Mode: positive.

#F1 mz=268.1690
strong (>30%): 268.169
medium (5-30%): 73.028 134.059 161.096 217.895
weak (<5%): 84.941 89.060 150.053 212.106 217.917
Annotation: C18H22NO+; most likely C18H21NO as [M+H]+. No structure assigned. A better scan would help confirm this. It comes off at 411 s.
Peak formulas, by exact mass: m/z 268.169 precursor; m/z 212.106 C14H14NO+ loss of C4H8; m/z 161.096 C11H13O+; m/z 134.059 C8H8NO+
Candidates for C18H21NO [M+H]+, with the chance of each: 4-tert-butyl-N-(4-methylphenyl)benzamide, Cc1ccc(NC(=O)c2ccc(C(C)(C)C)cc2)cc1: 0.23; 4-tert-butyl-N-methyl-N-phenylbenzamide, CN(C(=O)c1ccc(C(C)(C)C)cc1)c1ccccc1: 0.04; something else: 0.73

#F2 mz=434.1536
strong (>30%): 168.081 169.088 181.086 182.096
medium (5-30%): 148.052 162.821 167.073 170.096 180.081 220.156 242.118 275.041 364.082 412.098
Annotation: Likely Ramatroban, O=C(O)CCn1c2c(c3ccccc31)CC(NS(=O)(=O)c1ccc(F)cc1)CC2 (C21H21FN2O4S, [M+NH4]+). Class: Indoles and derivatives. It comes off at 351 s.
Peak formulas, by exact mass: m/z 170.096 C12H12N+; m/z 169.088 C12H11N+•; m/z 148.052 C4H7FN3O2+
Candidates for C21H21FN2O4S [M+NH4]+, with the chance of each: Ramatroban, O=C(O)CCn1c2c(c3ccccc31)CC(NS(=O)(=O)c1ccc(F)cc1)CC2: 0.73; COC(=O)Cn1c2c(c3ccccc31)CC(NS(=O)(=O)c1ccc(F)cc1)CC2 (in silico): 0.03; something else: 0.24

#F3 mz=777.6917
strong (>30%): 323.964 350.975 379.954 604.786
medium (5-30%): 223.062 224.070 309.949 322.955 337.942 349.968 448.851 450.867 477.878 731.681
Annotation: Composition C47H94NaO6+; not identified further. Some main peaks are unassigned, so the spectrum may be mixed. It comes off at 334 s.

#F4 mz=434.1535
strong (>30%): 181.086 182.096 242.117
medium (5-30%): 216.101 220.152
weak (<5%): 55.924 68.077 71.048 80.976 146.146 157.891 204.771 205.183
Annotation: Likely Ramatroban, O=C(O)CCn1c2c(c3ccccc31)CC(NS(=O)(=O)c1ccc(F)cc1)CC2 (C21H21FN2O4S, [M+NH4]+). Class: Indoles and derivatives. It comes off at 351 s.
Peak formulas, by exact mass: m/z 216.101 C13H14NO2+; m/z 181.086 C10H13O3+
Candidates for C21H21FN2O4S [M+NH4]+, with the chance of each: Ramatroban, O=C(O)CCn1c2c(c3ccccc31)CC(NS(=O)(=O)c1ccc(F)cc1)CC2: 0.89; something else: 0.11

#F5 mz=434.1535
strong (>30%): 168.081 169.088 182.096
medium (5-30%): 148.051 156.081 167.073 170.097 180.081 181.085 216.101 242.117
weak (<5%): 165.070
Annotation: Likely Ramatroban, O=C(O)CCn1c2c(c3ccccc31)CC(NS(=O)(=O)c1ccc(F)cc1)CC2 (C21H21FN2O4S, [M+NH4]+). Class: Indoles and derivatives. It comes off at 349 s.
Peak formulas, by exact mass: m/z 216.101 C13H14NO2+; m/z 181.085 C10H13O3+; m/z 169.088 C12H11N+•; m/z 167.073 C6H15O3S+; m/z 156.081 C11H10N+
Candidates for C21H21FN2O4S [M+NH4]+, with the chance of each: Ramatroban, O=C(O)CCn1c2c(c3ccccc31)CC(NS(=O)(=O)c1ccc(F)cc1)CC2: 0.72; COC(=O)Cn1c2c(c3ccccc31)CC(NS(=O)(=O)c1ccc(F)cc1)CC2 (in silico): 0.03; something else: 0.25

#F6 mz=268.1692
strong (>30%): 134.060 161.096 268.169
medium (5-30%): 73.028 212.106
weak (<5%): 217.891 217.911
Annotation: C18H22NO+; most likely C18H21NO as [M+H]+. No structure assigned. Class: Benzene and substituted derivatives. A better scan would help confirm this. It comes off at 407 s.
Peak formulas, by exact mass: m/z 268.169 precursor; m/z 161.096 C11H13O+; m/z 134.060 C8H8NO+
Candidates for C18H21NO [M+H]+, with the chance of each: 4-tert-butyl-N-(4-methylphenyl)benzamide, Cc1ccc(NC(=O)c2ccc(C(C)(C)C)cc2)cc1: 0.23; 4-tert-butyl-N-methyl-N-phenylbenzamide, CN(C(=O)c1ccc(C(C)(C)C)cc1)c1ccccc1: 0.04; something else: 0.73

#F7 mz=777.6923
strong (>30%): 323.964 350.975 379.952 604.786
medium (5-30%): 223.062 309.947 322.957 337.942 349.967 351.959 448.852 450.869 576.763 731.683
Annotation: Composition C47H94NaO6+; not identified further. Some main peaks are unassigned, so the spectrum may be mixed. It comes off at 333 s.

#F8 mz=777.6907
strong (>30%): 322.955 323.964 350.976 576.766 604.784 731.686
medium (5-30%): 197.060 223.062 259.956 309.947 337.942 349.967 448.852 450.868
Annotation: Composition C47H94NaO6+; not identified further. Some main peaks are unassigned, so the spectrum may be mixed. It comes off at 336 s.

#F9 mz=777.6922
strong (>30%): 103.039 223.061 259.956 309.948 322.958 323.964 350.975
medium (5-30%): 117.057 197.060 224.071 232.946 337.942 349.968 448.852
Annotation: Composition C47H94NaO6+; not identified further. Some main peaks are unassigned, so the spectrum may be mixed. It comes off at 335 s.

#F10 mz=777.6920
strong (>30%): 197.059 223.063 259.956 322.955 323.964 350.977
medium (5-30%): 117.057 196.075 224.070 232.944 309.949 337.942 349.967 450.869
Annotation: Composition C47H94NaO6+; not identified further. Some main peaks are unassigned, so the spectrum may be mixed. It comes off at 332 s.

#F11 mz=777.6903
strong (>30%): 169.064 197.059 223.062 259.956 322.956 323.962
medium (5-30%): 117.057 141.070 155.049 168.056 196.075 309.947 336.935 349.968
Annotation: Composition C47H94NaO6+; not identified further. A better scan would help confirm this. Some main peaks are unassigned, so the spectrum may be mixed. It comes off at 336 s.

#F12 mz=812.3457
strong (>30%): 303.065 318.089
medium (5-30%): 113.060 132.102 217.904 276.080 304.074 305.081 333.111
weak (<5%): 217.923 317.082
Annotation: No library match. No confident formula. Low-mass fragments fit 132.102 C6H14NO2+, 113.060 C6H9O2+. It comes off at 393 s.

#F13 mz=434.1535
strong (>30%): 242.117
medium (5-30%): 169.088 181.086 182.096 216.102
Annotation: Composition C21H25FN3O4S+; not identified further. It comes off at 349 s.

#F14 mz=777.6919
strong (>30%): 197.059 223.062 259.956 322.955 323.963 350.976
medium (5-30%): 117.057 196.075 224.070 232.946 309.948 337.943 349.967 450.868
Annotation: Composition C47H94NaO6+; not identified further. Some main peaks are unassigned, so the spectrum may be mixed. It comes off at 330 s.

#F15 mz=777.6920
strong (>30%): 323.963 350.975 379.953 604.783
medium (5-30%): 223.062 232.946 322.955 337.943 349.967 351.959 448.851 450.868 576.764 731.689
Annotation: Composition C47H94NaO6+; not identified further. Some main peaks are unassigned, so the spectrum may be mixed. It comes off at 330 s.

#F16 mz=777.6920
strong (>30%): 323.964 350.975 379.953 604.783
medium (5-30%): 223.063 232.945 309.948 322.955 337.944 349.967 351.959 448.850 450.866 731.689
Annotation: Composition C47H94NaO6+; not identified further. Some main peaks are unassigned, so the spectrum may be mixed. It comes off at 332 s.

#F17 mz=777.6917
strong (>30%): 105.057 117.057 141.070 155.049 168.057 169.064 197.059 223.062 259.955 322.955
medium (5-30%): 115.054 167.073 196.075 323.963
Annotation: Composition C47H94NaO6+; not identified further. It comes off at 334 s.

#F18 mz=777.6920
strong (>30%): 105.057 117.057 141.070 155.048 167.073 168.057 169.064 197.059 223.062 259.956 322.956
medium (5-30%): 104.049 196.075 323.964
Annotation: Composition C47H94NaO6+; not identified further. It comes off at 331 s.

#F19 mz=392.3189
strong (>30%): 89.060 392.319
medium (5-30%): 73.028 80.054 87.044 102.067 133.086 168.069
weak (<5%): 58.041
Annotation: Best ion formula, uncertain: C21H46NO3S+. It comes off at 363 s.
Peak formulas, by exact mass: m/z 392.319 precursor; m/z 168.069 C5H14NO3S+; m/z 87.044 C4H7O2+; m/z 73.028 C3H5O2+
Candidates for C21H45NO3S [M+H]+, with the chance of each: hexadecyl-dimethyl-(3-sulfopropyl)azanium, CCCCCCCCCCCCCCCC[N+](C)(C)CCCS(=O)(=O)[O-]: 0.25; something else: 0.75

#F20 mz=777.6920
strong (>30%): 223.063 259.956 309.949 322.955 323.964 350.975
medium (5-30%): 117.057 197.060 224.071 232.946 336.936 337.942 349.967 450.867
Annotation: Composition C47H94NaO6+; not identified further. Some main peaks are unassigned, so the spectrum may be mixed. It comes off at 333 s.

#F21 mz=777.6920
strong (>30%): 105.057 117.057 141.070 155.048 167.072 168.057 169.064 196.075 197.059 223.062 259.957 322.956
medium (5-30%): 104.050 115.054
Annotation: Composition C47H94NaO6+; not identified further. It comes off at 332 s.

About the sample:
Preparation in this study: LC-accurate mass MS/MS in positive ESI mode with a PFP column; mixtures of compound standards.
Sample metadata: method: positive ESI, PFP column; run type: standard; material: mixture of reference compounds (metabolites and exposome chemicals)
Study: 2022 CASMI Contest - Raw Data
